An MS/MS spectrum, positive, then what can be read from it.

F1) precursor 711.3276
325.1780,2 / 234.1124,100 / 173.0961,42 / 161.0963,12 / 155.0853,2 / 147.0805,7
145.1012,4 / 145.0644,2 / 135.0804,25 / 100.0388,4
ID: Ion formula probably C41H47N2O9+. This scan alone may not settle the call. Retention 18.2 min.
Peaks: 135.0804 = C9H11O+; 147.0805 = C10H11O+; 161.0963 = C11H13O+; 173.0961 = C12H13O+; 234.1124 = C13H16NO3+

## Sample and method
Source given for the study: environmental samples
Instrument: Q Exactive
Preparation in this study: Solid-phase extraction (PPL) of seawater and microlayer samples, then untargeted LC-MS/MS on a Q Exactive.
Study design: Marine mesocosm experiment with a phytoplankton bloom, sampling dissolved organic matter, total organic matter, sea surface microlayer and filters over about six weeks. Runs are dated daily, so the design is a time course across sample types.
This injection: material: sea surface microlayer; extract: solid-phase extraction (PPL); setting: seaspray mesocosm
Title: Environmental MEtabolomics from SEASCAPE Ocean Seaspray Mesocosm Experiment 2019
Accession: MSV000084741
